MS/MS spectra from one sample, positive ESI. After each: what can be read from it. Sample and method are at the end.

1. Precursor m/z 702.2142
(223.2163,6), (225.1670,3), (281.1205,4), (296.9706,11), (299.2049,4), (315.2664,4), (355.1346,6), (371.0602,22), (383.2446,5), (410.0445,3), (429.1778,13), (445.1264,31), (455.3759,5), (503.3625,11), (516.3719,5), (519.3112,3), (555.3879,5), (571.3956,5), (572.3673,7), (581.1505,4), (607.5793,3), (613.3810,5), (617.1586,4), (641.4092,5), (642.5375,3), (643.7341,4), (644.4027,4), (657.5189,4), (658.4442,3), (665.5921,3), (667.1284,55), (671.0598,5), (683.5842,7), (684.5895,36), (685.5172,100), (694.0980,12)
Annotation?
Reads as siloxane background ion. A better scan would help confirm this. (p = 0.93). tR 12.1 min.

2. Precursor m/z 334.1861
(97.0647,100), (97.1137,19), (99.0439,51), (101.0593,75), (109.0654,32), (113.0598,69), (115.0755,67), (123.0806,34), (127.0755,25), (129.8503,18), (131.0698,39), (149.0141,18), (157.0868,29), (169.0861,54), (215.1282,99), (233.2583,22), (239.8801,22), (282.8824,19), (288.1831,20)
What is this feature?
C15H28NO7+; most likely C15H24O7 as [M+NH4]+. No structure assigned. A better scan would help confirm this. (p = 0.75). tR 12.0 min.
Peaks:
  215.1282 C11H19O4+
  169.0861 C9H13O3+
  157.0868 C8H13O3+
  131.0698 C6H11O3+
  127.0755 C7H11O2+
  123.0806 C8H11O+
  115.0755 C6H11O2+
  113.0598 C6H9O2+
  109.0654 C7H9O+
  101.0593 C5H9O2+
  99.0439 C5H7O2+
  97.0647 C6H9O+

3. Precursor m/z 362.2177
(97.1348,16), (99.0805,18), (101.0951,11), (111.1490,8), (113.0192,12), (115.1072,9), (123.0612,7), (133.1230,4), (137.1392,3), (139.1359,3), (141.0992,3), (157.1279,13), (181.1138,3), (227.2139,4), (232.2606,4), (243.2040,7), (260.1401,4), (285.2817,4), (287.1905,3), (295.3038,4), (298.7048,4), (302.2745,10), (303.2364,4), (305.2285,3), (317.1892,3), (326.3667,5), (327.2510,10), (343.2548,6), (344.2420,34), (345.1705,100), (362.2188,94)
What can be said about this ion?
Composition C17H32NO7+; not identified further. A better scan would help confirm this. tR 12.0 min.

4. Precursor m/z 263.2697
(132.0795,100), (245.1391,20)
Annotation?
Best ion formula, uncertain: C14H35N2O2+. A better scan would help confirm this. tR 12.1 min.

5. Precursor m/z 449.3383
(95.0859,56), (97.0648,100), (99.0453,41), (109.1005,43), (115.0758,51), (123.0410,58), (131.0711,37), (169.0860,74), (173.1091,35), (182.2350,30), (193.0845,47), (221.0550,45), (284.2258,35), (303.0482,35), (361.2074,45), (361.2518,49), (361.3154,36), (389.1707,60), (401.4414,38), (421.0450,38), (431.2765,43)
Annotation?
Best ion formula, uncertain: C26H45N2O4+. A better scan would help confirm this. tR 11.9 min.

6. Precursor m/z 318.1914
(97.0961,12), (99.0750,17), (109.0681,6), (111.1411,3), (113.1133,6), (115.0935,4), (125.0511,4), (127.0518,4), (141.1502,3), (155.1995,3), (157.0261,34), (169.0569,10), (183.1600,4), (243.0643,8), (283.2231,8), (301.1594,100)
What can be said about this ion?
Composition C15H28NO6+; not identified further. A better scan would help confirm this. Much of the strong signal is not assigned to this ion. tR 11.8 min.

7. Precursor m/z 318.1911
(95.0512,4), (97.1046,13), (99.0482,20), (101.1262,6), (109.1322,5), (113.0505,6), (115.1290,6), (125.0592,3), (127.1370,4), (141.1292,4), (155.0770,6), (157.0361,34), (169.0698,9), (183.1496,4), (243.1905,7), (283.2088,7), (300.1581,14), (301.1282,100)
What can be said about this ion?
Composition C15H28NO6+; not identified further. A better scan would help confirm this. Much of the strong signal is not assigned to this ion. tR 12.0 min.

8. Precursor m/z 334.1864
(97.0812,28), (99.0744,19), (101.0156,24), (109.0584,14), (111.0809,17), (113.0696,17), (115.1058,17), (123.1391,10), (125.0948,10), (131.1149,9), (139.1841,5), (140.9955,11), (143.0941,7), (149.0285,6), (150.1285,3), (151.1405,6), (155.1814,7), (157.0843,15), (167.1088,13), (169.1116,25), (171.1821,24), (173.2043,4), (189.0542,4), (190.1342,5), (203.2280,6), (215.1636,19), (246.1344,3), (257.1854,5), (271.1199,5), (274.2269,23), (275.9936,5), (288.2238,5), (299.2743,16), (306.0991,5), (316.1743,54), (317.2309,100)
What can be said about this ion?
Composition C15H28NO7+; not identified further. A better scan would help confirm this. tR 12.2 min.

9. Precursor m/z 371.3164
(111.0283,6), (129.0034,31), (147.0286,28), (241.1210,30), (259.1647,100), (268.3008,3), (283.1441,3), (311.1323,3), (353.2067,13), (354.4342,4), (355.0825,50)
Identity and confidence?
Composition C22H43O4+; not identified further. A better scan would help confirm this. Much of the strong signal is not assigned to this ion. tR 12.1 min.

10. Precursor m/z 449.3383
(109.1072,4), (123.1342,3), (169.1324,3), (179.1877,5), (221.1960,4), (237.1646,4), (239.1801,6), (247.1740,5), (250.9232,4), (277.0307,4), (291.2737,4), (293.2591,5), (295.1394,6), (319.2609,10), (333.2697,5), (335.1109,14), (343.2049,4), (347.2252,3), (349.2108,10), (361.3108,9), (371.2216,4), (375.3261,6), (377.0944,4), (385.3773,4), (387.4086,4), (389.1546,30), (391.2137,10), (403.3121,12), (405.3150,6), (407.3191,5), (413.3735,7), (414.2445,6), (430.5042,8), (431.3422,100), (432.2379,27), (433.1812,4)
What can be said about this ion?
Best ion formula, uncertain: C26H45N2O4+. A better scan would help confirm this. tR 11.9 min.

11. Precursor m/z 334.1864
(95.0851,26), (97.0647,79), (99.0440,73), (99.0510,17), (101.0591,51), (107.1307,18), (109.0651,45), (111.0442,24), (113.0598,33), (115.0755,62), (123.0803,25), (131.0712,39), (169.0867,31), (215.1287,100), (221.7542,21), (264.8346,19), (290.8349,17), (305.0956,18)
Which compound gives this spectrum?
C15H28NO7+; most likely C15H24O7 as [M+NH4]+. No structure assigned. A better scan would help confirm this. (p = 0.75). tR 12.2 min.
Peaks:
  215.1287 C11H19O4+
  169.0867 C9H13O3+
  131.0712 C6H11O3+
  123.0803 C8H11O+
  115.0755 C6H11O2+
  113.0598 C6H9O2+
  111.0442 C6H7O2+
  109.0651 C7H9O+
  101.0591 C5H9O2+
  99.0440 C5H7O2+
  97.0647 C6H9O+
  95.0851 C7H11+

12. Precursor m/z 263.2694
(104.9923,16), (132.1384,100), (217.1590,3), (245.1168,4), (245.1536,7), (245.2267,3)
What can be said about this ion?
Best ion formula, uncertain: C14H35N2O2+. (p = 0.74). tR 11.8 min.
Peaks:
  132.1384 C7H18NO+

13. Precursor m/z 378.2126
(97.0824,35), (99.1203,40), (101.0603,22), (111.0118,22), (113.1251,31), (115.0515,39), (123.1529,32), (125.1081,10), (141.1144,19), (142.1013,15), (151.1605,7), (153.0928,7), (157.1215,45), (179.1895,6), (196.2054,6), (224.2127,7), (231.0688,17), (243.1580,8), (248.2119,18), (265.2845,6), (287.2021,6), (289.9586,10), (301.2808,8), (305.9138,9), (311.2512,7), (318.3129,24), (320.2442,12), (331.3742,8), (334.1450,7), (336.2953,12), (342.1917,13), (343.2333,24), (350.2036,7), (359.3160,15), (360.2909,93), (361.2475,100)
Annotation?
Best ion formula, uncertain: C17H32NO8+. A better scan would help confirm this. tR 12.2 min.

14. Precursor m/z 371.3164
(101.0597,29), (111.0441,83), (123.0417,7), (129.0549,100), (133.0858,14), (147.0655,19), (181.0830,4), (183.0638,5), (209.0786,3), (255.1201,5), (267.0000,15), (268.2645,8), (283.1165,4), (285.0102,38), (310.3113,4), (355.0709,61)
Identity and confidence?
Best ion formula, uncertain: C22H43O4+. A better scan would help confirm this. (p = 0.78). tR 12.1 min.
Peaks:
  147.0655 C6H11O4+
  129.0549 C6H9O3+
  111.0441 C6H7O2+
  101.0597 C5H9O2+

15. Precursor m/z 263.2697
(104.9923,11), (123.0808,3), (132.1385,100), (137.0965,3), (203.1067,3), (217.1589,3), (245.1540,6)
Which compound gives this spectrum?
Best ion formula, uncertain: C14H35N2O2+. (p = 0.74). tR 12.1 min.
Peaks:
  132.1385 C7H18NO+

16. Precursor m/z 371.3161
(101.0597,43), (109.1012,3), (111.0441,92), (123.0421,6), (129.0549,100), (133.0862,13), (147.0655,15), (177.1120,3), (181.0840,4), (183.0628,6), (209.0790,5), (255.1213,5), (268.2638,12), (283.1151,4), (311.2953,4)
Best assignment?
[M+H]+ of C22H42O4; best candidate, uncertain: Di(2-ethylhexyl) adipate, CCCCC(CC)COC(=O)CCCCC(=O)OCC(CC)CCCC. Likely class: Fatty Acyls. (p = 0.67). tR 11.8 min.
Peaks:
  311.2953 C20H39O2+
  147.0655 C6H11O4+
  129.0549 C6H9O3+
  111.0441 C6H7O2+
  101.0597 C5H9O2+
Ranked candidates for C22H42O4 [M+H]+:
  Di(2-ethylhexyl) adipate, CCCCC(CC)COC(=O)CCCCC(=O)OCC(CC)CCCC (0.67)
  Dioctyl adipate, CCCCCCCCOC(=O)CCCCC(=O)OCCCCCCCC (0.11)
  not listed (0.22)

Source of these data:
MS platform: LTQ Velos ETD
Sample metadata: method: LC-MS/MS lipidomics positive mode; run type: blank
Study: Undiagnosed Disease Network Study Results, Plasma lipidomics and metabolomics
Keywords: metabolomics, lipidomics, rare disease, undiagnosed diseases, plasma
